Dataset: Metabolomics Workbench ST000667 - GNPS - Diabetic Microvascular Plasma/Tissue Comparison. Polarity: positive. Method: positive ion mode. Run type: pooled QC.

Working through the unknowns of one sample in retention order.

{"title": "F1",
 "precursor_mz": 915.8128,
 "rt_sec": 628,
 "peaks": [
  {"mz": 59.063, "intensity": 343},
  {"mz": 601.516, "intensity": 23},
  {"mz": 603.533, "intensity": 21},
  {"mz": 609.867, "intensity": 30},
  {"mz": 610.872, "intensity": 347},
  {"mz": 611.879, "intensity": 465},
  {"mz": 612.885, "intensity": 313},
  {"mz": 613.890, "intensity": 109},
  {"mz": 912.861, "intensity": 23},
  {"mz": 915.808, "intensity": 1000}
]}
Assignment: Ion formula probably C57H107N2O6+. Another ion of the same compound would help confirm this. Some main peaks are unassigned, so the spectrum may be mixed.

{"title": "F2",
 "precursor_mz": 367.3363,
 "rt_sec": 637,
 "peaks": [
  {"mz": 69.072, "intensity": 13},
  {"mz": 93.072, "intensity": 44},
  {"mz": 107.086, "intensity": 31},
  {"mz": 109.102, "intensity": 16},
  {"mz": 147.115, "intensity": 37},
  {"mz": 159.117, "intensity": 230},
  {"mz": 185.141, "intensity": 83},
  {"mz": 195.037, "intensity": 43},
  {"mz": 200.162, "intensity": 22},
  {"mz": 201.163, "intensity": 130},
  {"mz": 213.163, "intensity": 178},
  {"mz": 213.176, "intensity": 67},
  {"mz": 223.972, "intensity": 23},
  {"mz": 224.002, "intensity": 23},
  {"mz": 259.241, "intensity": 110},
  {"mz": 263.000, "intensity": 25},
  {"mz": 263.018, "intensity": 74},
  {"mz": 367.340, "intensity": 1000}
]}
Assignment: Tentative formulas, best first: C27H43+, score 0.64. If C27H43+: main product ions: 259.241 C19H31+, 213.163 C16H21+, 201.163 C15H21+, 159.117 C12H15+, 107.086 C8H11+.

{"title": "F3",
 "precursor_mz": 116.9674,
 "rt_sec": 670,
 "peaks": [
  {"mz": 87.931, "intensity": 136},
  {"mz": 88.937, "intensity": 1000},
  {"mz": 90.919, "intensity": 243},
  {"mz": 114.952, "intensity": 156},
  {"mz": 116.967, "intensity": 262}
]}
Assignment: Reads as inorganic or metal-containing ion.

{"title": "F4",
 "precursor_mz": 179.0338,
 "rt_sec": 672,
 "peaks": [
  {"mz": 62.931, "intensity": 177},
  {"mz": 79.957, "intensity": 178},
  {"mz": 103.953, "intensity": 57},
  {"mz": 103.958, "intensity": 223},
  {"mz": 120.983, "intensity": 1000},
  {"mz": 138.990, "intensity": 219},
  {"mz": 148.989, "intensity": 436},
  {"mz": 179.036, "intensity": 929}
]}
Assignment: Reads as inorganic or metal-containing ion.

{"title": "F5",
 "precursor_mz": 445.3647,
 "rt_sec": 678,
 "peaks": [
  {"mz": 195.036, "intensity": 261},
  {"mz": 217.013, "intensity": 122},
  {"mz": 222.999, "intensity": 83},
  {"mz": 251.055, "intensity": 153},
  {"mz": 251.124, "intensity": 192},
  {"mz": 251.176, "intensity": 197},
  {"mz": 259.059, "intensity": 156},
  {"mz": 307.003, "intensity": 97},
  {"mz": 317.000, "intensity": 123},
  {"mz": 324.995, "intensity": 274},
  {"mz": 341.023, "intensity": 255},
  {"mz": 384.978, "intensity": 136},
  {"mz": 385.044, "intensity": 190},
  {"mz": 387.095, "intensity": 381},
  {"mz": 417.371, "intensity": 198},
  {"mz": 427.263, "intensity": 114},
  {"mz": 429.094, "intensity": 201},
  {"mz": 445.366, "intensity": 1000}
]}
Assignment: Ion formula probably C29H49O3+. This spectrum alone may not be enough to confirm it. Some main peaks are unassigned, so the spectrum may be mixed.

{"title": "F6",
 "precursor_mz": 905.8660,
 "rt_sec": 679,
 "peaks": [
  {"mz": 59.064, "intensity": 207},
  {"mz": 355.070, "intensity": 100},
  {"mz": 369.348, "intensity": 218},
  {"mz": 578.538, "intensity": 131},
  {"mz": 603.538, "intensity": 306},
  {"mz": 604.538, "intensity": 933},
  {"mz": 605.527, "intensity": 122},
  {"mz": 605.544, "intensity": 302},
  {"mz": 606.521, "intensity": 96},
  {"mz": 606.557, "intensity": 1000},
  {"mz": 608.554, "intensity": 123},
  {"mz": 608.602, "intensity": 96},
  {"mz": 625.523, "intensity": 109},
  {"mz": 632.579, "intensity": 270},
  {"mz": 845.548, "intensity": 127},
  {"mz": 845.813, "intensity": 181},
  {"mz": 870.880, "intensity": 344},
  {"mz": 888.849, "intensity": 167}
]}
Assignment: The ion is C57H113N2O5+. Another ion of the same compound would help confirm this.

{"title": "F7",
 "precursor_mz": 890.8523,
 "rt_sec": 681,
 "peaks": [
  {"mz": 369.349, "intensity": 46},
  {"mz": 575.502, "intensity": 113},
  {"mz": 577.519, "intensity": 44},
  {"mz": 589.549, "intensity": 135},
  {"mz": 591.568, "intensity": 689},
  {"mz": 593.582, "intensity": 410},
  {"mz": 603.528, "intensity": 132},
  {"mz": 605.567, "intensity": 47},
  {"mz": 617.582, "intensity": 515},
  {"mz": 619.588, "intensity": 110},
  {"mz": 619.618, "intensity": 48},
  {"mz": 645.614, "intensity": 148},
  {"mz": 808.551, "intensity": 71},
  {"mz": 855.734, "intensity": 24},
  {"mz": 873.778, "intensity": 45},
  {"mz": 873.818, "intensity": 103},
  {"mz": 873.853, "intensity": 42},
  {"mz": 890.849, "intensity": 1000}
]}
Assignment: Ion formula probably C57H112NO5+. Another ion of the same compound would help confirm this.

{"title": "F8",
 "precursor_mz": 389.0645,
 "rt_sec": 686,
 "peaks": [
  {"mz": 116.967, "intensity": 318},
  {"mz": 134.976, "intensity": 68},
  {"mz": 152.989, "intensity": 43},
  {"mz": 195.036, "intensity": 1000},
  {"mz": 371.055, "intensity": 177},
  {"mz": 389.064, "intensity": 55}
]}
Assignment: Possibly a dimer of the ion at 195.036. Precursor loses H2O to 371.055.
